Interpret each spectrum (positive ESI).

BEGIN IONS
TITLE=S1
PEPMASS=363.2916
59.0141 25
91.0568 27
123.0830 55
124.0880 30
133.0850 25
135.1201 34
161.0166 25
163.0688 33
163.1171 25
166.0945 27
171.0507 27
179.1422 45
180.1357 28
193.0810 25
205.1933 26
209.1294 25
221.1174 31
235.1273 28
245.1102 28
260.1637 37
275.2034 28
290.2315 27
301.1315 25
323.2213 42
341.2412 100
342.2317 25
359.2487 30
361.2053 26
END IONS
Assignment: Ion formula probably C23H39O3+. The call may need more than this one scan. Some main peaks are unassigned, so the spectrum may be mixed. RT 546 s.

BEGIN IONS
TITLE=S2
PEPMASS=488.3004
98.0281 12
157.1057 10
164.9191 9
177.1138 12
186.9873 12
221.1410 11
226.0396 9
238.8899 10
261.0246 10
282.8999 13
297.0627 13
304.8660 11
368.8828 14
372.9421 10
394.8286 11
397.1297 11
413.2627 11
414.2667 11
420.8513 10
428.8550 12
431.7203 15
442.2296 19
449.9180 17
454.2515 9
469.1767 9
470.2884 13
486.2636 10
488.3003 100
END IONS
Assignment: Ion formula probably C26H43NNaO6+. Another ion of the same compound would help confirm this. RT 278 s.

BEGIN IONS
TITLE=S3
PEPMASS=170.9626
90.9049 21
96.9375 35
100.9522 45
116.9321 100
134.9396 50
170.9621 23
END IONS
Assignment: Reads as inorganic or metal-containing ion. A better scan would help confirm this. Confidence 0.69. RT 94 s.

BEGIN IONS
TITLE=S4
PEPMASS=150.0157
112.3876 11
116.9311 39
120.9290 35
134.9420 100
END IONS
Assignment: Reads as inorganic or metal-containing ion. Confidence 0.80. RT 171 s.

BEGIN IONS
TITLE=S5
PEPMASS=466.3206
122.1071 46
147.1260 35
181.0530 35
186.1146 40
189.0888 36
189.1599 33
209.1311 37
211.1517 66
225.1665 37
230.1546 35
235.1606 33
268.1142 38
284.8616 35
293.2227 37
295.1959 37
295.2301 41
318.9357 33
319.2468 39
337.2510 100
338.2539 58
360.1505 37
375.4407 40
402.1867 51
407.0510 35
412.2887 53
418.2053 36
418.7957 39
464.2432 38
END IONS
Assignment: Ion formula probably C26H44NO6+. Some main peaks are unassigned, so the spectrum may be mixed. RT 266 s.

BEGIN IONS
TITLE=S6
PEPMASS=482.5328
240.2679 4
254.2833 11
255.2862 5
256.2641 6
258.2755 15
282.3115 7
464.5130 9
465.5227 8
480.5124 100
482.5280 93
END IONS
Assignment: Ion C32H68NO+, likely [M+H]+ of C32H67NO; structure open. RT 578 s.

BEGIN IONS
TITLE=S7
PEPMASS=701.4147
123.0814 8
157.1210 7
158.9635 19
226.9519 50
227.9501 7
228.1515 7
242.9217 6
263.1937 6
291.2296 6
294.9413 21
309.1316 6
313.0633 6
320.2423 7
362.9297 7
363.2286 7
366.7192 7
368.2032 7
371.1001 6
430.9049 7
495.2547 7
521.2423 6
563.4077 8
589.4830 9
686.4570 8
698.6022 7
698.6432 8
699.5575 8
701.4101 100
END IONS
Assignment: Ion formula probably C42H63KO4P+. Another ion of the same compound would help confirm this. RT 694 s.

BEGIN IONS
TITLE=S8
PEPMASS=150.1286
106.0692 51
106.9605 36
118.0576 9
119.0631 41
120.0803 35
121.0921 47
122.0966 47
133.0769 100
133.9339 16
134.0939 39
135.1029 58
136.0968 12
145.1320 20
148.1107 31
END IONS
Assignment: Ion formula probably C10H16N+. Some main peaks are unassigned, so the spectrum may be mixed. RT 776 s.

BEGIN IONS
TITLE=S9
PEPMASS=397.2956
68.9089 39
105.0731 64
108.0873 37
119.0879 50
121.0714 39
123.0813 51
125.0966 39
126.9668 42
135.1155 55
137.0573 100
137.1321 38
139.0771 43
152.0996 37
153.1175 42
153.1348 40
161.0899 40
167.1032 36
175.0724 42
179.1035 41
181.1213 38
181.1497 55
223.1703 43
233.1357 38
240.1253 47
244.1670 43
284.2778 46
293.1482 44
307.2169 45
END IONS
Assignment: Ion formula probably C23H41O5+. Some main peaks are unassigned, so the spectrum may be mixed. RT 458 s.

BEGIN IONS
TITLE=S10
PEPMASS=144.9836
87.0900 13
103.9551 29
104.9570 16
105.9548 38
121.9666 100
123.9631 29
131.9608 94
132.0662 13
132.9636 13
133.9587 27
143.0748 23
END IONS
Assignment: Probably not a sample metabolite as such: iron adduct ion, FeC3H7NO2+. Confidence 0.95. RT 734 s.

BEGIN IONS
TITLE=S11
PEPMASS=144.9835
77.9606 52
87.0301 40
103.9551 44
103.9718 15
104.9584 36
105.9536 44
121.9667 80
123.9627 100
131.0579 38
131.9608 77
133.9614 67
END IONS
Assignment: Reads as inorganic or metal-containing ion. Confidence 0.80. RT 672 s.

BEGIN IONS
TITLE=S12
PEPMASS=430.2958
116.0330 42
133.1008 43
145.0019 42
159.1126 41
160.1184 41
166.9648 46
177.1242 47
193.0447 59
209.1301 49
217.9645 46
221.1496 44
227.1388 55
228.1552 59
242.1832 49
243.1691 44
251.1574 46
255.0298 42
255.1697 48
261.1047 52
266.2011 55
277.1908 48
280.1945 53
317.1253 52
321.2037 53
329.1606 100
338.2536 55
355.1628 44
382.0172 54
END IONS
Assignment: Ion formula probably C26H40NO4+. A better scan would help confirm this. Some main peaks are unassigned, so the spectrum may be mixed. RT 304 s.

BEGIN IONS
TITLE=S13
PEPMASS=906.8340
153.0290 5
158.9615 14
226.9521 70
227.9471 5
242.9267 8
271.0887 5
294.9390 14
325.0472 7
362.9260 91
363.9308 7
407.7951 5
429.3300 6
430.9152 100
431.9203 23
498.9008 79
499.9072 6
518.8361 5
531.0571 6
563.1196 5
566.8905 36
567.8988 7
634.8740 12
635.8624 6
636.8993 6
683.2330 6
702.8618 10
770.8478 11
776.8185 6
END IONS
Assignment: Probably not a sample metabolite as such: salt cluster ion, C13H13O26Na14+. Confidence 0.90. RT 790 s.

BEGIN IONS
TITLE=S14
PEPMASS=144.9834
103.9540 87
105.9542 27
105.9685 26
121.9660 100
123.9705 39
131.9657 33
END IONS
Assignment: Ion formula probably C5H2N2NaS+. The call may need more than this one scan. Some main peaks are unassigned, so the spectrum may be mixed. RT 516 s.

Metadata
The study covers: Acropora, Porites
Instrument: maXis
This injection: method: maXis qTOF positive mode; transect sample: A; extract: 70% methanol; material: coral or algae tissue disc; setting: Malden island
Title: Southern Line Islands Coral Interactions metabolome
